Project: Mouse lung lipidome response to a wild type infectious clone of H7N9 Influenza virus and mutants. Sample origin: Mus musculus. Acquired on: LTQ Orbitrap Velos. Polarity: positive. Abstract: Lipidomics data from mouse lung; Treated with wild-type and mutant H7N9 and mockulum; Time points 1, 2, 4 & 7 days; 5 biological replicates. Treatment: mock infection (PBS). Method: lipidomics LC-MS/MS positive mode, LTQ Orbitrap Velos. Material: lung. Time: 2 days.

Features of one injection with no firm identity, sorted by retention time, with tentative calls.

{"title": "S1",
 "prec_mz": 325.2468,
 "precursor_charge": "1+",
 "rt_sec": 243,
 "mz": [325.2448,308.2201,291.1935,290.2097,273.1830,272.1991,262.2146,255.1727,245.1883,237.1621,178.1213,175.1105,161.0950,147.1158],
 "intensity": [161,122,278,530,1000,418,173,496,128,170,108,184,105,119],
 "annotation": ["precursor","C18H30NO3+","","C18H28NO2+","","C18H26NO+","C17H28NO+","","C17H25O+","","C11H16NO+","C12H15O+","C11H13O+","C11H15+"]}
Interpretation: Tentative composition C18H33N2O3+. The call may need more than this one scan.

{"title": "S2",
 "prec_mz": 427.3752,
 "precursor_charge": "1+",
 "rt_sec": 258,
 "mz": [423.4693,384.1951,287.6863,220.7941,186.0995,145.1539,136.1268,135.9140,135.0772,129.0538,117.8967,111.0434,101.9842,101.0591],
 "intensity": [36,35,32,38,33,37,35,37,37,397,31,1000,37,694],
 "annotation": ["","","","","","","","","","C6H9O3+","","C6H7O2+","","C5H9O2+"]}
Interpretation: Ion C26H51O4+, likely [M+H]+ of C26H50O4; structure open. Class: Fatty Acyls.
Chance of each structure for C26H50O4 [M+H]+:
  bis(8-methylnonyl) hexanedioate, CC(C)CCCCCCCOC(=O)CCCCC(=O)OCCCCCCCC(C)C 0.21
  didecyl hexanedioate, CCCCCCCCCCOC(=O)CCCCC(=O)OCCCCCCCCCC 0.08
  bis(5-methyl-2-propan-2-ylhexyl) hexanedioate, CC(C)CCC(COC(=O)CCCCC(=O)OCC(CCC(C)C)C(C)C)C(C)C 0.03
  not listed 0.68

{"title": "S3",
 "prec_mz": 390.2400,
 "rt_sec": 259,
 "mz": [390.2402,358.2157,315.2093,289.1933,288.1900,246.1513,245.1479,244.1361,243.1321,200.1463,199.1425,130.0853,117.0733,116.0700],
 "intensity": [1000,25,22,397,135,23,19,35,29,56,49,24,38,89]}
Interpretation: Low-mass fragments fit 130.0853 C6H12NO2+, 116.0700 C5H10NO2+. Formula: undetermined. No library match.

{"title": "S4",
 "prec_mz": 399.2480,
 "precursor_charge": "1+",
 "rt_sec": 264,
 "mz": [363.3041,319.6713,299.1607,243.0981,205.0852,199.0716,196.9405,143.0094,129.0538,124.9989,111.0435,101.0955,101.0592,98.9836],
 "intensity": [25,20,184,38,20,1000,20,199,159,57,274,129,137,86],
 "annotation": ["","","C12H28O6P+","","","C6H16O5P+","","C2H8O5P+","C6H9O3+","C2H6O4P+","C6H7O2+","C6H13O+","C5H9O2+","H4O4P+"]}
Interpretation: [M+H]+ of C18H39O7P; probably Tri(butoxyethyl)phosphate, CCCCOCCOP(=O)(OCCOCCCC)OCCOCCCC or a near isomer. Class: Organic phosphoric acids and derivatives.
Chance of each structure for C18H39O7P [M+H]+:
  Tri(butoxyethyl)phosphate, CCCCOCCOP(=O)(OCCOCCCC)OCCOCCCC 0.45
  not listed 0.55

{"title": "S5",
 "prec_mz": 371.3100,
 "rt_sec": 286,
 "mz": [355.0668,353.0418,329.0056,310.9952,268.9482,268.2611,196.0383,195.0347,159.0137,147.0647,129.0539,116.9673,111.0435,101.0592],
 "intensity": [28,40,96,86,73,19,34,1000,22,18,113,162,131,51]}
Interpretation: Low-mass fragments fit 129.0539 C6H9O3+, 111.0435 C6H7O2+, 101.0592 C5H9O2+. Formula: undetermined. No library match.

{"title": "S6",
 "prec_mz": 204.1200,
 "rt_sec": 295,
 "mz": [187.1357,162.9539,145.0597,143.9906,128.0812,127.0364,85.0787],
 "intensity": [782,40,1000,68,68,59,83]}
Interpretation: Low-mass fragments fit 145.0597 C5H9N2O3+, 128.0812 C5H10N3O+. Formula: undetermined. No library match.

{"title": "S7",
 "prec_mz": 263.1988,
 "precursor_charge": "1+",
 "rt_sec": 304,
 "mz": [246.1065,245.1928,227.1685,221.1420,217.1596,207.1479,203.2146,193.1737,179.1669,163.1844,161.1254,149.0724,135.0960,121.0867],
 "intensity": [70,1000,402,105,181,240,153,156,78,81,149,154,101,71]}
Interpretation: Ion formula C17H27O2+; adduct and structure open. This scan alone may not settle the call. Some main peaks are unassigned, so the spectrum may be mixed.

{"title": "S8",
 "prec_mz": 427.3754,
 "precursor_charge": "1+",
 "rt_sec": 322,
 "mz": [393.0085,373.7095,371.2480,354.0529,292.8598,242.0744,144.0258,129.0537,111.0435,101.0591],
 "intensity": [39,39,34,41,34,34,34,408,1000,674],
 "annotation": ["","","","","","","","C6H9O3+","C6H7O2+","C5H9O2+"]}
Interpretation: Ion C26H51O4+, likely [M+H]+ of C26H50O4; structure open. Class: Fatty Acyls.
Chance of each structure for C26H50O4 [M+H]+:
  bis(8-methylnonyl) hexanedioate, CC(C)CCCCCCCOC(=O)CCCCC(=O)OCCCCCCCC(C)C 0.21
  didecyl hexanedioate, CCCCCCCCCCOC(=O)CCCCC(=O)OCCCCCCCCCC 0.08
  bis(5-methyl-2-propan-2-ylhexyl) hexanedioate, CC(C)CCC(COC(=O)CCCCC(=O)OCC(CCC(C)C)C(C)C)C(C)C 0.03
  not listed 0.68

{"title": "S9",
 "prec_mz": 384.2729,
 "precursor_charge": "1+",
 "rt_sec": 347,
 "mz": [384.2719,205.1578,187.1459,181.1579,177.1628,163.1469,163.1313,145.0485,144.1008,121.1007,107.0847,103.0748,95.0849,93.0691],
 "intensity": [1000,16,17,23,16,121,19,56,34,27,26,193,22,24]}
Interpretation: Low-mass fragments fit 163.1469 C12H19+, 144.1008 C7H14NO2+, 121.1007 C9H13+, 107.0847 C8H11+, 103.0748 C5H11O2+, 95.0849 C7H11+, 93.0691 C7H9+. Tentative formulas, best first: C21H38NO5+ (score 0.33, explains 76%). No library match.

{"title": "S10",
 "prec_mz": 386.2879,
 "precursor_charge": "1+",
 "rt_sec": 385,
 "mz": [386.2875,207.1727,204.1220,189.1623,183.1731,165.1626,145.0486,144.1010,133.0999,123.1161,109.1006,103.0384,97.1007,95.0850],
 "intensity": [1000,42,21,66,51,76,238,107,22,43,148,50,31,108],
 "annotation": ["precursor","C14H23O+","C9H18NO4+","C14H21+","C12H23O+","C12H21+","C6H9O4+","C7H14NO2+","C10H13+","C9H15+","C8H13+","C4H7O3+","C7H13+","C7H11+"]}
Interpretation: Likely the lipid CAR 14:1;O (C21H39NO5, [M+H]+).

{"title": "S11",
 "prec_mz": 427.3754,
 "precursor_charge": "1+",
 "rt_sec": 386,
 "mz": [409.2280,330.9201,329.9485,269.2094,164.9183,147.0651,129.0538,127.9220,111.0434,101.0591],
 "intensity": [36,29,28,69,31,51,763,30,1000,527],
 "annotation": ["","","","C16H29O3+","","C6H11O4+","C6H9O3+","","C6H7O2+","C5H9O2+"]}
Interpretation: Ion C26H51O4+, likely [M+H]+ of C26H50O4; structure open. Class: Fatty Acyls.
Chance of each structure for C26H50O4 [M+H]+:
  bis(8-methylnonyl) hexanedioate, CC(C)CCCCCCCOC(=O)CCCCC(=O)OCCCCCCCC(C)C 0.21
  didecyl hexanedioate, CCCCCCCCCCOC(=O)CCCCC(=O)OCCCCCCCCCC 0.08
  bis(5-methyl-2-propan-2-ylhexyl) hexanedioate, CC(C)CCC(COC(=O)CCCCC(=O)OCC(CCC(C)C)C(C)C)C(C)C 0.03
  not listed 0.68

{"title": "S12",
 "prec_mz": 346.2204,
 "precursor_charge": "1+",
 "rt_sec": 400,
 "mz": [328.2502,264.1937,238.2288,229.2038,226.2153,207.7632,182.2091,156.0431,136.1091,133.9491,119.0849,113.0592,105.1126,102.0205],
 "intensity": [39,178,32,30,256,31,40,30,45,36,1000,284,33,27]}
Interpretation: Tentative formulas, best first: C17H32NO6+ (score 0.63, explains 59%). Assuming C17H32NO6+: peaks explained: 264.1937 C16H26NO2+, 226.2153 C14H28NO+, 119.0849 C9H11+, 113.0592 C6H9O2+. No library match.

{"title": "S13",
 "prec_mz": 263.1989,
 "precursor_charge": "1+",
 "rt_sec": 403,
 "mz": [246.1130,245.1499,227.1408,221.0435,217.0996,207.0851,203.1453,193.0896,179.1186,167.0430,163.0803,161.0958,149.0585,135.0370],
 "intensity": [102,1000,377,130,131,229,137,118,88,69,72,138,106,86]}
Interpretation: Ion formula C17H27O2+; adduct and structure open. This scan alone may not settle the call. Some main peaks are unassigned, so the spectrum may be mixed.

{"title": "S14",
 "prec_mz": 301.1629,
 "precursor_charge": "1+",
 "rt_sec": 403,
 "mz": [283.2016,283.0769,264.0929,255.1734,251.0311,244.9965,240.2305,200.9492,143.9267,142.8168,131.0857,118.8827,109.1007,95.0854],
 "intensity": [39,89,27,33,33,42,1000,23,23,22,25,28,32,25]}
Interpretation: Tentative composition C15H25O6+. The call may need more than this one scan. Some main peaks are unassigned, so the spectrum may be mixed.

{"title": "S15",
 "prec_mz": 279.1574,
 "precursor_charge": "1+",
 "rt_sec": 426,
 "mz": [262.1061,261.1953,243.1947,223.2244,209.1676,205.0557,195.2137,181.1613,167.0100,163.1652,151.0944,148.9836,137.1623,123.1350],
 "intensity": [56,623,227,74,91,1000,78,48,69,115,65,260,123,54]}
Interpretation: Ion formula C16H23O4+; adduct and structure open. This scan alone may not settle the call. Some main peaks are unassigned, so the spectrum may be mixed.
